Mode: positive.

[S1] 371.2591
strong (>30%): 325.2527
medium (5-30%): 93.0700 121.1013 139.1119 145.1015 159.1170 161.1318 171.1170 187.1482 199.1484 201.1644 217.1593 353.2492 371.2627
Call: Tentatively 3,12-Diketocholanic acid, CC(CCC(=O)O)C1CCC2C3CCC4CC(=O)CCC4(C)C3CC(=O)C12C or a related isomer (C24H36O4, [M+H-H2O]+). Confidence 0.51. RT 4.5 min.
Ranked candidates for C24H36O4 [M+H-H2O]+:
- 3,12-Diketocholanic acid, CC(CCC(=O)O)C1CCC2C3CCC4CC(=O)CCC4(C)C3CC(=O)C12C (0.41)
- CC(C)C1=CC23CCC4C(C)(C(=O)O)CCCC4(C)C2CC1CC(OC=O)C3 (0.10)
- 7,12-Dioxo-5beta-cholan-24-oic acid, CC(CCC(=O)O)C1CCC2C3C(=O)CC4CCCCC4(C)C3CC(=O)C12C (0.05)
- 3,7-Diketocholanic acid, CC(CCC(=O)O)C1CCC2C3C(=O)CC4CC(=O)CCC4(C)C3CCC12C (0.04)
- other (0.40)
Peak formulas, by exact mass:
- 93.0700 C7H9+
- 121.1013 C9H13+
- 139.1119 C9H15O+
- 145.1015 C11H13+
- 159.1170 C12H15+
- 161.1318 C12H17+
- 171.1170 C13H15+
- 187.1482 C14H19+
- 199.1484 C15H19+
- 201.1644 C15H21+
- 217.1593 C15H21O+
- 325.2527 C23H33O+
- 353.2492 C24H33O2+
- 371.2627 precursor

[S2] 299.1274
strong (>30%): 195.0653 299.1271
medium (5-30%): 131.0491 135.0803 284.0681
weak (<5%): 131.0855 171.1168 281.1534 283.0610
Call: Likely formula C18H18O4 ([M+H]+, ion C18H19O4+). This scan alone may not settle the call. Confidence 0.83. RT 4.9 min.
Peak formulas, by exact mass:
- 131.0491 C9H7O+
- 131.0855 C10H11+
- 135.0803 C9H11O+
- 171.1168 C13H15+
- 195.0653 C10H11O4+
- 299.1271 precursor

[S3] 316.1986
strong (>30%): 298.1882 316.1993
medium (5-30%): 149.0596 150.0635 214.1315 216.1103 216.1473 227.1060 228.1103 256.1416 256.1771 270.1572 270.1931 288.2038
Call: Ion formula probably C20H27O3+. What was isolated is the M+1 isotope of that ion. RT 5.0 min.

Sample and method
Species: Cucumis melo
MS platform: Q Exactive
Sample metadata: material: root; treatment: Bacillus FZB42
Title: bacterized plants
Keywords: Bacterized plants
